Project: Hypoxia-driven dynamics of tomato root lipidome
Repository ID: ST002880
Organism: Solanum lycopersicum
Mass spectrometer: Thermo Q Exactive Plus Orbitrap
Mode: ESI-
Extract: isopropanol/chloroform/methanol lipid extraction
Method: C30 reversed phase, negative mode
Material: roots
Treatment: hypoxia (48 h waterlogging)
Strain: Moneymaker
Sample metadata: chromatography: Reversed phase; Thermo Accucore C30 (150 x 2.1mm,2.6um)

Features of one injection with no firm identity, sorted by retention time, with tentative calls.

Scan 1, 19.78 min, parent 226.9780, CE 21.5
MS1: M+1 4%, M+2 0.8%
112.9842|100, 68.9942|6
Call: Reads as inorganic or metal-containing ion. A better scan would help confirm this. Confidence 0.78.

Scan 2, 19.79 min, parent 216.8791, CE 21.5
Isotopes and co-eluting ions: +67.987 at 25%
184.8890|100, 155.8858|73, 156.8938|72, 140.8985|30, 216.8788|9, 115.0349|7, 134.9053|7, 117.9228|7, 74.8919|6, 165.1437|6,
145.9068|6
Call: Reads as inorganic or metal-containing ion. Confidence 0.80.

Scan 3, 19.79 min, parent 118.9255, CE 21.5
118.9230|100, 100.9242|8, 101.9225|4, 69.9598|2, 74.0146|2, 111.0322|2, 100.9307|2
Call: Reads as inorganic or metal-containing ion. Confidence 0.80. The spectrum may be mixed.

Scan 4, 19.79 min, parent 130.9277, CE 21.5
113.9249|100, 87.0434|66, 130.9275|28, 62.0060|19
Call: Reads as inorganic or metal-containing ion. A better scan would help confirm this. Confidence 0.78. The spectrum may be mixed.

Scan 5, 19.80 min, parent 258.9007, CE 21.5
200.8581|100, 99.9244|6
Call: Reads as inorganic or metal-containing ion. A better scan would help confirm this. Confidence 0.78.

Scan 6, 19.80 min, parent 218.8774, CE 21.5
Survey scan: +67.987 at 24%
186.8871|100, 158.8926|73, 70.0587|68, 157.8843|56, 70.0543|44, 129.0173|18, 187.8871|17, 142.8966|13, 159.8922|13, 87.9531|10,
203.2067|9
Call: Reads as inorganic or metal-containing ion. Confidence 0.80.

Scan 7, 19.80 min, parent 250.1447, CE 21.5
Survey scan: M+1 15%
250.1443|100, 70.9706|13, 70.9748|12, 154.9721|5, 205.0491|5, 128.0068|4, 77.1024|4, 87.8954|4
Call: Reads as inorganic or metal-containing ion. A better scan would help confirm this. Confidence 0.78.

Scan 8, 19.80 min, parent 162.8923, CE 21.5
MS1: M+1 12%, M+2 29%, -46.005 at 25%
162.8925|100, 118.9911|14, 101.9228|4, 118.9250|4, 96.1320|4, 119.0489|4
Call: Reads as inorganic or metal-containing ion. A better scan would help confirm this. Confidence 0.78.

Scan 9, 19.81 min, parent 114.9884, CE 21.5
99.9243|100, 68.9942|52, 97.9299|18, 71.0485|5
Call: Reads as inorganic or metal-containing ion. A better scan would help confirm this. Confidence 0.78. The spectrum may be mixed.

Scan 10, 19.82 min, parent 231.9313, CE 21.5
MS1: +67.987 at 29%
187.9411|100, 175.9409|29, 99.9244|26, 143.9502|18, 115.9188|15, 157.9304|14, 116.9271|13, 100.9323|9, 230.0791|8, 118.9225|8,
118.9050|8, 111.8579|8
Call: Reads as inorganic or metal-containing ion. Confidence 0.80.

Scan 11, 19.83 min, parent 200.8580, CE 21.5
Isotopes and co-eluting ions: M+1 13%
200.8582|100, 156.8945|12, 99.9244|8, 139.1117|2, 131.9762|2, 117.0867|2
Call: Reads as inorganic or metal-containing ion. A better scan would help confirm this. Confidence 0.78.

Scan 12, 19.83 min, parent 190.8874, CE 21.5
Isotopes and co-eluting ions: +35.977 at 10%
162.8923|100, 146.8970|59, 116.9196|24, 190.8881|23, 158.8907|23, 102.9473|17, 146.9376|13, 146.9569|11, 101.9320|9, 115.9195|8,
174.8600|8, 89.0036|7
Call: Reads as inorganic or metal-containing ion. Confidence 0.80.

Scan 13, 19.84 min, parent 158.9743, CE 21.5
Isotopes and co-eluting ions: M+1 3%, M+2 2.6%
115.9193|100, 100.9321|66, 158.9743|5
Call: Reads as inorganic or metal-containing ion. Confidence 0.80.

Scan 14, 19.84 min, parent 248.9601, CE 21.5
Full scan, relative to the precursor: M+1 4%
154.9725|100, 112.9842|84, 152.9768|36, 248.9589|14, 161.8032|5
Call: Reads as inorganic or metal-containing ion. Confidence 0.80.

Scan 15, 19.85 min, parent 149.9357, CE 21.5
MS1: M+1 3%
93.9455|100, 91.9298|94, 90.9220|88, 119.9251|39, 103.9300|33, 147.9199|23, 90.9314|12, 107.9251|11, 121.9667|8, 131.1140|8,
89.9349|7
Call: Reads as inorganic or metal-containing ion. Confidence 0.80.

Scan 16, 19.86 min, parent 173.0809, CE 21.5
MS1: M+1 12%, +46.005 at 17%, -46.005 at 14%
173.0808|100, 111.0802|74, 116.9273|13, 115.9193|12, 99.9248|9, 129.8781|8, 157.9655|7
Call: Reads as inorganic or metal-containing ion. A better scan would help confirm this. Confidence 0.78.

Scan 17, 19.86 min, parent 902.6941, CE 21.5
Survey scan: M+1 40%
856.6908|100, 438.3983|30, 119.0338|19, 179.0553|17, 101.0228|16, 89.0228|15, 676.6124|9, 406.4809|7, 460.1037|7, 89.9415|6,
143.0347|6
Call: The ion is C50H96NO12-.

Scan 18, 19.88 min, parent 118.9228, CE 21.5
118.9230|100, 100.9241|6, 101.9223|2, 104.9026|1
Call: Reads as inorganic or metal-containing ion. A better scan would help confirm this. Confidence 0.78. The spectrum may be mixed.

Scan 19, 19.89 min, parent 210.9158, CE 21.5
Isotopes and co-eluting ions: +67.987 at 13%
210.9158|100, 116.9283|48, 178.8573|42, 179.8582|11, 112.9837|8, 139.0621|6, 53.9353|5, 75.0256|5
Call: Reads as inorganic or metal-containing ion. Confidence 0.80.
